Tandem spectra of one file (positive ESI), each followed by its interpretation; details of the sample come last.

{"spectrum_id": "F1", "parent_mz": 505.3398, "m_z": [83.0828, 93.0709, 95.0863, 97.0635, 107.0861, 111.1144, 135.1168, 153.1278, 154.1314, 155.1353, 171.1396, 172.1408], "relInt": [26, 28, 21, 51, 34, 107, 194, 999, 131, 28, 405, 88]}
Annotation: Likely Rha-C10-C10, CCCCCCCC(CC(=O)O)OC(=O)CC(CCCCCCC)OC1OC(C)C(O)C(O)C1O or a close isomer (C26H48O9, [M+H]+). Likely class: Fatty Acyls. It comes off at 5.3 min.
Annotated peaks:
- 171.1396 C10H19O2+
- 153.1278 C10H17O+
- 135.1168 C10H15+
- 97.0635 C6H9O+
Chance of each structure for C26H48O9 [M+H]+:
- Rha-C10-C10, CCCCCCCC(CC(=O)O)OC(=O)CC(CCCCCCC)OC1OC(C)C(O)C(O)C1O: 0.79
- something else: 0.21

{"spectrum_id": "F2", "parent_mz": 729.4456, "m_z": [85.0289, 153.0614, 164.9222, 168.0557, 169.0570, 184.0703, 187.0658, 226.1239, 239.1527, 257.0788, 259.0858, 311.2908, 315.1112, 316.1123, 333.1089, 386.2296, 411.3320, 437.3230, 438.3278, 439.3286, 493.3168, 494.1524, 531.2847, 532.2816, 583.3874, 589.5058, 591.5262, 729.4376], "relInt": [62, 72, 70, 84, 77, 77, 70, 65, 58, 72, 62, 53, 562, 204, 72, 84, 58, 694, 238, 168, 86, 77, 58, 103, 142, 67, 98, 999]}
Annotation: C36H66NaO13+; most likely C36H66O13 as [M+Na]+. No structure assigned. Likely class: Fatty Acyls. A better scan would help confirm this. It comes off at 5.9 min.
Annotated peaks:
- 729.4376 precursor
- 531.2847 C26H43O11+
- 493.3168 C26H46NaO7+
- 311.2908 C20H39O2+
- 85.0289 C4H5O2+
Chance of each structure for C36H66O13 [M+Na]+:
- CCCCCCCCCCCC(CC(=O)OC(CCCCCCC)CC(=O)O)OC1OC(C)C(O)C(O)C1OC1OC(C)C(O)C(O)C1O (in silico): 0.16
- something else: 0.84

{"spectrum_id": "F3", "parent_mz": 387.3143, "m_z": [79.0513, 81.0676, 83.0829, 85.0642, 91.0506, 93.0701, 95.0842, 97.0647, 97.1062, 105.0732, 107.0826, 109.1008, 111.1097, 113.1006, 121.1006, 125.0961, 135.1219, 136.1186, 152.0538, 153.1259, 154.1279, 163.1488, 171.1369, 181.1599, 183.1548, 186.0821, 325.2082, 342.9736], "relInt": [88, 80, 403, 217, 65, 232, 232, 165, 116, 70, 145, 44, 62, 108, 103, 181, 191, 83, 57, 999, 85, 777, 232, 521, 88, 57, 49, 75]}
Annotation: Ion formula probably C22H43O5+. It comes off at 5.8 min.
Annotated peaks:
- 181.1599 C12H21O+
- 171.1369 C10H19O2+
- 163.1488 C12H19+
- 153.1259 C10H17O+
- 125.0961 C8H13O+
- 121.1006 C9H13+
- 109.1008 C8H13+
- 97.0647 C6H9O+
- 95.0842 C7H11+
- 93.0701 C7H9+
- 85.0642 C5H9O+
Chance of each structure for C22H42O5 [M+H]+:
- 3-(10-hydroxydecanoyloxy)dodecanoic acid, CCCCCCCCCC(CC(=O)O)OC(=O)CCCCCCCCCO: 0.48
- something else: 0.52

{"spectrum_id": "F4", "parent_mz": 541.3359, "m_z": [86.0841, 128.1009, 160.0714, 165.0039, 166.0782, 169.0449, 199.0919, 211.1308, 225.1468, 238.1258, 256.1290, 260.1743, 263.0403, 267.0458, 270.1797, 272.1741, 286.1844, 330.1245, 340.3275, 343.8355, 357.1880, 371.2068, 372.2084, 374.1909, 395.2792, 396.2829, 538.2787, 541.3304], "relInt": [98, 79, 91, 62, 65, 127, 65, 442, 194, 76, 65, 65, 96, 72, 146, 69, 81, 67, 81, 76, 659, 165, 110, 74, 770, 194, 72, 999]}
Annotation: Ion formula probably C27H50NaO9+. It comes off at 5.5 min.
Annotated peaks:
- 541.3304 precursor
- 199.0919 C8H16NaO4+
- 165.0039 C4H5O7+
Chance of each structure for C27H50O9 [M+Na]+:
- CCCCCCCC(COC1OC(C)C(O)C(O)C1O)CC(=O)OC(CCCCCCC)CC(=O)O: 0.07
- CCCCCCCCC(CC(=O)OC(CCCCCCC)CC(=O)O)OC1OC(C)C(O)C(O)C1O: 0.04
- something else: 0.89

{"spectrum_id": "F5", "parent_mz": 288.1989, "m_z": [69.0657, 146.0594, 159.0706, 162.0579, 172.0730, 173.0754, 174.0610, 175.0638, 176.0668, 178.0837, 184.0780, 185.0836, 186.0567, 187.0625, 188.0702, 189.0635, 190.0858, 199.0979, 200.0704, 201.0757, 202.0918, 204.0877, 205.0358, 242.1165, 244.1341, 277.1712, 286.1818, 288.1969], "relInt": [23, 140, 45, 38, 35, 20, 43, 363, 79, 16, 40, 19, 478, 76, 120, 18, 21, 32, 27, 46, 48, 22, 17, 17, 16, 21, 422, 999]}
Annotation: The ion is C18H26NO2+. It comes off at 5.9 min.

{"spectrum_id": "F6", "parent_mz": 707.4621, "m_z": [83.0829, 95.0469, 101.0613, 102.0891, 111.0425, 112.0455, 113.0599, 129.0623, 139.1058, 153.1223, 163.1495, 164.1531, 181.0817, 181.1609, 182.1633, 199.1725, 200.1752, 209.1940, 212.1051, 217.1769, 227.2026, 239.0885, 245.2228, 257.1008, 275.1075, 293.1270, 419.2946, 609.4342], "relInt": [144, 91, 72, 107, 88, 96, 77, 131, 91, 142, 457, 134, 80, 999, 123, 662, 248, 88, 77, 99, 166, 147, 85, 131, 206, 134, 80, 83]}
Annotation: Ion formula probably C36H67O13+. A better scan would help confirm this. Much of the strong signal is not assigned to this ion. It comes off at 5.9 min.

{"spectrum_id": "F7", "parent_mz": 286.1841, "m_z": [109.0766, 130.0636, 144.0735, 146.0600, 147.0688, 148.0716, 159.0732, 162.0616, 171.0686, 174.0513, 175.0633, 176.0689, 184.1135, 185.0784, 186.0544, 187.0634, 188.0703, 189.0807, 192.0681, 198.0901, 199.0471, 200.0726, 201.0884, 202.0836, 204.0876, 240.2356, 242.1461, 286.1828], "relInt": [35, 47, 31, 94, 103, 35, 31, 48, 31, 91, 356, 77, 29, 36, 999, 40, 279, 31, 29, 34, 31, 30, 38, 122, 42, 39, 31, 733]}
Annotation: Likely calcium adduct ion: CaC15H29NNa+. It comes off at 6.0 min.

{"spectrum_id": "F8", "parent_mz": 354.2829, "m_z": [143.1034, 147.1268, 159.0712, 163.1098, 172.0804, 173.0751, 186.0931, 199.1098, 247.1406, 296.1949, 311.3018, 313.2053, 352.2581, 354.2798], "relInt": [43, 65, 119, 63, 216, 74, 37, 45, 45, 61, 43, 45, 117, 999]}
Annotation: Ion formula probably C24H36NO+. A better scan would help confirm this. It comes off at 5.9 min.

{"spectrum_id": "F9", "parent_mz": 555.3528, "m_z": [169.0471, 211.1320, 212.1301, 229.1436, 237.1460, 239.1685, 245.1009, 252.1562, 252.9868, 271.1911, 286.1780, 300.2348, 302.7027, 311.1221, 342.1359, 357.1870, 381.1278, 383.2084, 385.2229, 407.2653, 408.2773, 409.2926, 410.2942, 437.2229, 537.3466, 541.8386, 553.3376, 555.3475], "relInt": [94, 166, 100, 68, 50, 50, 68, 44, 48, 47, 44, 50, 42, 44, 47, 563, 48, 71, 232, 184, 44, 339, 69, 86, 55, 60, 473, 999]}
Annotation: Tentatively CCCCCCCCCC(CC(=O)O)OC(=O)CC(CCCCCCC)OC1OC(C)C(O)C(O)C1O or a related isomer (C28H52O9, [M+Na]+). A better scan would help confirm this. It comes off at 5.6 min.
Annotated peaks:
- 555.3475 precursor
- 409.2926 C22H42NaO5+
- 407.2653 C20H39O8+
- 383.2084 C18H32NaO7+
- 169.0471 C6H10NaO4+
Chance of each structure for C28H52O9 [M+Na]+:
- CCCCCCCCCC(CC(=O)O)OC(=O)CC(CCCCCCC)OC1OC(C)C(O)C(O)C1O: 0.34
- CCCCCCCCCC(CC(=O)OC(CCCCCCC)CC(=O)O)OC1OC(C)C(O)C(O)C1O: 0.11
- something else: 0.55

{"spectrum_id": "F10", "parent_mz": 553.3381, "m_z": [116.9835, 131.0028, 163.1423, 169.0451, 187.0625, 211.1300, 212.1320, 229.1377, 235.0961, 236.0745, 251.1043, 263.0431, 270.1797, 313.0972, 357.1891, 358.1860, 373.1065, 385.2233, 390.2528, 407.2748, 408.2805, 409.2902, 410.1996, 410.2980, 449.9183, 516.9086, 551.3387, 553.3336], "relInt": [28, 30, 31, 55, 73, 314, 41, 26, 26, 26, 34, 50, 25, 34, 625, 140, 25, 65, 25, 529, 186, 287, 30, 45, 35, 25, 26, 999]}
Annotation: C28H50NaO9+; most likely C28H50O9 as [M+Na]+. No structure assigned. Likely class: Fatty Acyls. A better scan would help confirm this. It comes off at 5.6 min.
Annotated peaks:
- 553.3336 precursor
- 407.2748 C22H40NaO5+
- 211.1300 C10H20NaO3+
- 169.0451 C6H10NaO4+
- 116.9835 C3HO5+
Chance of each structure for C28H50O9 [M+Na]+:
- CCCCCCC=CCC(CC(=O)OC(CCCCCCC)CC(=O)O)OC1OC(C)C(O)C(O)C1O: 0.16
- CCCCCCCC=CC(CC(=O)O)OC(=O)CC(CCCCCCC)OC1OC(C)C(O)C(O)C1O (in silico): 0.05
- something else: 0.79

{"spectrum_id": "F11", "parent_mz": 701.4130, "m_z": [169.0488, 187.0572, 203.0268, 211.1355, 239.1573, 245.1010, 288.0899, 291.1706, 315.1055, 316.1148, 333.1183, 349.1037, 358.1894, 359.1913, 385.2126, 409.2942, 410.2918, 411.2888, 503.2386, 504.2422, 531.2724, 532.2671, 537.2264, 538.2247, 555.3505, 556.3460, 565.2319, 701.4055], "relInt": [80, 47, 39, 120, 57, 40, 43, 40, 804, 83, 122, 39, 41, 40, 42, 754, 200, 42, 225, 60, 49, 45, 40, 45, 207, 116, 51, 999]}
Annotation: C34H62NaO13+; most likely C34H62O13 as [M+Na]+. No structure assigned. Likely class: Fatty Acyls. It comes off at 5.4 min.
Annotated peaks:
- 701.4055 precursor
- 555.3505 C28H52NaO9+
- 531.2724 C24H44NaO11+
- 359.1913 C14H31O10+
- 187.0572 C6H12NaO5+
Chance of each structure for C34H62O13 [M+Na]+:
- CCCCCCCCCC(CC(=O)O)OC(=O)CC(CCCCCCC)OC1OC(C)C(O)C(O)C1OC1OC(C)C(O)C(O)C1O: 0.30
- something else: 0.70

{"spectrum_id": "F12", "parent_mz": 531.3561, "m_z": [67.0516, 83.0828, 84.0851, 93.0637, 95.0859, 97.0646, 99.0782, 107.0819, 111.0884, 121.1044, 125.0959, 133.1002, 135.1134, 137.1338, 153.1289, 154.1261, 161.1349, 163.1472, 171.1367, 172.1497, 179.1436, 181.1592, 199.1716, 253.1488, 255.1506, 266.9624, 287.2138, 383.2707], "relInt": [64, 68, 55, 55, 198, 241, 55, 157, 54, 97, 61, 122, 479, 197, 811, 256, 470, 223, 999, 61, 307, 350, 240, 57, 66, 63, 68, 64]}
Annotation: C28H51O9+; most likely C28H50O9 as [M+H]+. No structure assigned. Likely class: Fatty Acyls. It comes off at 5.6 min.
Annotated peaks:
- 199.1716 C12H23O2+
- 181.1592 C12H21O+
- 179.1436 C12H19O+
- 171.1367 C10H19O2+
- 163.1472 C12H19+
- 153.1289 C10H17O+
- 137.1338 C10H17+
- 133.1002 C10H13+
- 125.0959 C8H13O+
- 97.0646 C6H9O+
- 95.0859 C7H11+
Chance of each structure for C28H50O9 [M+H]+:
- CCCCCCC=CCC(CC(=O)OC(CCCCCCC)CC(=O)O)OC1OC(C)C(O)C(O)C1O: 0.30
- CCCCCCC=CCC(CC(=O)O)OC(=O)CC(CCCCCCC)OC1OC(C)C(O)C(O)C1O (in silico): 0.05
- something else: 0.65

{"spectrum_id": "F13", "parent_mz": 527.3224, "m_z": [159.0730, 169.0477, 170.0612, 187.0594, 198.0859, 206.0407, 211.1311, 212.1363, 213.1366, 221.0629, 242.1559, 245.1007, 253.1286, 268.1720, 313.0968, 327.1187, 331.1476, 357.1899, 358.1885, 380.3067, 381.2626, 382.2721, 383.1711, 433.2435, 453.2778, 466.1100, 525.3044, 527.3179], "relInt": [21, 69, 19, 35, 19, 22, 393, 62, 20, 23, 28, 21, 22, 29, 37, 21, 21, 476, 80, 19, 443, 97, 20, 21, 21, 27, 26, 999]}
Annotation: Likely Rha-C10-C10, CCCCCCCC(CC(=O)O)OC(=O)CC(CCCCCCC)OC1OC(C)C(O)C(O)C1O or a close isomer (C26H48O9, [M+Na]+). Likely class: Fatty Acyls. It comes off at 5.2 min.
Annotated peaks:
- 527.3179 precursor
- 453.2778 C23H42NaO7+
- 383.1711 C17H28NaO8+
- 253.1286 C10H21O7+
- 221.0629 C6H14NaO7+
Chance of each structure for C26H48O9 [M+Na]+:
- Rha-C10-C10, CCCCCCCC(CC(=O)O)OC(=O)CC(CCCCCCC)OC1OC(C)C(O)C(O)C1O: 0.78
- something else: 0.22

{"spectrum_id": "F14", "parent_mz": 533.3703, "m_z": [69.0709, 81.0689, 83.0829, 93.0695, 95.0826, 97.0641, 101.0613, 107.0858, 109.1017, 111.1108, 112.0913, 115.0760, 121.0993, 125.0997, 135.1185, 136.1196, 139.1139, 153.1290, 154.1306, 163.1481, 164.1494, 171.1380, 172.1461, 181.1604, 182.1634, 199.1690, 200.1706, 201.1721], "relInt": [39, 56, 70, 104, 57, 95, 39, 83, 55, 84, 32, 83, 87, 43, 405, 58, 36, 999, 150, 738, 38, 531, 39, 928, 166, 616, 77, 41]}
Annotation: Tentatively CCCCCCCCCC(CC(=O)OC(CCCCCCC)CC(=O)O)OC1OC(C)C(O)C(O)C1O or a related isomer (C28H52O9, [M+H]+). Likely class: Fatty Acyls. It comes off at 5.8 min.
Annotated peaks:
- 199.1690 C12H23O2+
- 181.1604 C12H21O+
- 171.1380 C10H19O2+
- 163.1481 C12H19+
- 153.1290 C10H17O+
- 135.1185 C10H15+
- 121.0993 C9H13+
- 115.0760 C6H11O2+
- 109.1017 C8H13+
- 107.0858 C8H11+
- 97.0641 C6H9O+
- 93.0695 C7H9+
- 81.0689 C6H9+
Chance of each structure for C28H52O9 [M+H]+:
- CCCCCCCCCC(CC(=O)OC(CCCCCCC)CC(=O)O)OC1OC(C)C(O)C(O)C1O: 0.26
- CCCCCCCCCC(CC(=O)O)OC(=O)CC(CCCCCCC)OC1OC(C)C(O)C(O)C1O: 0.18
- something else: 0.56

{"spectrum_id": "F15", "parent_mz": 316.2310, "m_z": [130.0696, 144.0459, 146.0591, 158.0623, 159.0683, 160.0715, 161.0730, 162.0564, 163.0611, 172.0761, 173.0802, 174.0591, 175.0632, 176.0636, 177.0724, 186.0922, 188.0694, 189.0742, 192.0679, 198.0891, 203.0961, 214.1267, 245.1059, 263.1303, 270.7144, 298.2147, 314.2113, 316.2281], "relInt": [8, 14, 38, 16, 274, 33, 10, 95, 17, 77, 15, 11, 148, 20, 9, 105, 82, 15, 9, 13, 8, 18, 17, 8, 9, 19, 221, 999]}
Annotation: C20H30NO2+; most likely C20H29NO2 as [M+H]+. No structure assigned. It comes off at 5.2 min.
Annotated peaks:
- 316.2281 precursor
- 298.2147 C20H28NO+
- 188.0694 C11H10NO2+
- 186.0922 C12H12NO+
- 172.0761 C11H10NO+
- 162.0564 C9H8NO2+
- 146.0591 C9H8NO+
- 144.0459 C9H6NO+

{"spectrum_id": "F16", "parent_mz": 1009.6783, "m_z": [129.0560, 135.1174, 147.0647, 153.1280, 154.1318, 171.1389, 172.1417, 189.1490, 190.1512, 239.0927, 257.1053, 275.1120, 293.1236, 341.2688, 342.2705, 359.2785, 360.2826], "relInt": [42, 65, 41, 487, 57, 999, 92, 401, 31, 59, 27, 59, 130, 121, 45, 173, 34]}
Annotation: Tentatively Rha-C10-C10, CCCCCCCC(CC(=O)O)OC(=O)CC(CCCCCCC)OC1OC(C)C(O)C(O)C1O or a related isomer (C26H48O9, [2M+H]+). This ion alone may not settle the call. It comes off at 5.3 min.
Annotated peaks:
- 359.2785 C20H39O5+
- 341.2688 C20H37O4+
- 293.1236 C12H21O8+
- 275.1120 C12H19O7+
- 239.0927 C12H15O5+
- 189.1490 C10H21O3+
- 171.1389 C10H19O2+
- 153.1280 C10H17O+
- 147.0647 C6H11O4+
- 135.1174 C10H15+
- 129.0560 C6H9O3+

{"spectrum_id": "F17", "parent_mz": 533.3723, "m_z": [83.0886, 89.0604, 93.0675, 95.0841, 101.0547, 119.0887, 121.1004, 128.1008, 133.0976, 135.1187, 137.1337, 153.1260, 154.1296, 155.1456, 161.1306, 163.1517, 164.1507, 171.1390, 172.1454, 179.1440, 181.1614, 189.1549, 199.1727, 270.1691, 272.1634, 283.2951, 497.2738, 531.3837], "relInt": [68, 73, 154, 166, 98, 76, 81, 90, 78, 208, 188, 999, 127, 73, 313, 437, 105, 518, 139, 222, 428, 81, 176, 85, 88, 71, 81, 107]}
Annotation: Ion formula probably C28H53O9+. It comes off at 5.4 min.
Annotated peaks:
- 179.1440 C12H19O+
- 171.1390 C10H19O2+
- 161.1306 C12H17+
- 153.1260 C10H17O+
- 137.1337 C10H17+
- 135.1187 C10H15+
- 121.1004 C9H13+
- 95.0841 C7H11+
- 89.0604 C4H9O2+
Chance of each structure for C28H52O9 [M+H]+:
- CCCCCCCCCC(CC(=O)O)OC(=O)CC(CCCCCCC)OC1OC(C)C(O)C(O)C1O: 0.30
- CCCCCCCCCC(CC(=O)OC(CCCCCCC)CC(=O)O)OC1OC(C)C(O)C(O)C1O: 0.16
- something else: 0.54

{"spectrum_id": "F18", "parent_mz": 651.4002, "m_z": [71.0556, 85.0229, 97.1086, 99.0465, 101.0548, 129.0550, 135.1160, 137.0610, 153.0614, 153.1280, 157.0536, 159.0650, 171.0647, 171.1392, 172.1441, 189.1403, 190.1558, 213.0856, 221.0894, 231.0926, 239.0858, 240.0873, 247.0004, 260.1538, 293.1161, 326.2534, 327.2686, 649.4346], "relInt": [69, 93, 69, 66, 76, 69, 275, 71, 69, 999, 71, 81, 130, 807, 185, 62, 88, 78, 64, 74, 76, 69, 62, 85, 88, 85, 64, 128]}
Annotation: C32H59O13+; most likely C32H58O13 as [M+H]+. No structure assigned. It comes off at 5.3 min.
Annotated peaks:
- 327.2686 C23H35O+
- 293.1161 C19H17O3+
- 239.0858 C19H11+
- 171.1392 C10H19O2+
- 171.0647 C8H11O4+
- 159.0650 C7H11O4+
- 153.1280 C10H17O+
- 137.0610 C8H9O2+
- 135.1160 C10H15+
- 129.0550 C6H9O3+
Chance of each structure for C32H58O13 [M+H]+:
- CCCCCCCC(CC(=O)O)OC(=O)CC(CCCCCCC)OC1OC(C)C(O)C(OC2OC(C)C(O)C(O)C2O)C1O: 0.38
- Rha-Rha-C10-C10, CCCCCCCC(CC(=O)O)OC(=O)CC(CCCCCCC)OC1OC(C)C(O)C(O)C1OC1OC(C)C(O)C(O)C1O: 0.21
- something else: 0.41

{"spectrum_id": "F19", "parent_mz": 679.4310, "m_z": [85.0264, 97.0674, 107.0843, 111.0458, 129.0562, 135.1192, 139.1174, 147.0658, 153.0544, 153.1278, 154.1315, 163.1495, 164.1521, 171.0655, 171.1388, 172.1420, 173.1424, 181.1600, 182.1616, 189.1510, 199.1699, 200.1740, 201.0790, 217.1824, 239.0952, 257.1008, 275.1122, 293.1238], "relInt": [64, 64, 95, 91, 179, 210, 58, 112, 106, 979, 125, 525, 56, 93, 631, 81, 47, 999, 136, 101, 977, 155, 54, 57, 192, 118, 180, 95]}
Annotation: Tentatively CCCCCCCCCC(CC(=O)OC(CCCCCCC)CC(=O)O)OC1OC(C)C(O)C(O)C1OC1OC(C)C(O)C(O)C1O or a related isomer (C34H62O13, [M+H]+). Likely class: Fatty Acyls. It comes off at 5.4 min.
Annotated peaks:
- 293.1238 C12H21O8+
- 275.1122 C12H19O7+
- 257.1008 C12H17O6+
- 199.1699 C12H23O2+
- 181.1600 C12H21O+
- 171.1388 C10H19O2+
- 171.0655 C8H11O4+
- 163.1495 C12H19+
- 153.1278 C10H17O+
- 153.0544 C8H9O3+
- 147.0658 C6H11O4+
- 129.0562 C6H9O3+
- 111.0458 C6H7O2+
- 107.0843 C8H11+
Chance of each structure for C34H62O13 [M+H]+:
- CCCCCCCCCC(CC(=O)OC(CCCCCCC)CC(=O)O)OC1OC(C)C(O)C(O)C1OC1OC(C)C(O)C(O)C1O: 0.18
- CCCCCCCCCC(CC(=O)O)OC(=O)CC(CCCCCCC)OC1OC(C)C(O)C(O)C1OC1OC(C)C(O)C(O)C1O: 0.14
- something else: 0.68

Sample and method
Organism or sample type: Pseudomonas aeruginosa
Acquired on: microTOF LC
Study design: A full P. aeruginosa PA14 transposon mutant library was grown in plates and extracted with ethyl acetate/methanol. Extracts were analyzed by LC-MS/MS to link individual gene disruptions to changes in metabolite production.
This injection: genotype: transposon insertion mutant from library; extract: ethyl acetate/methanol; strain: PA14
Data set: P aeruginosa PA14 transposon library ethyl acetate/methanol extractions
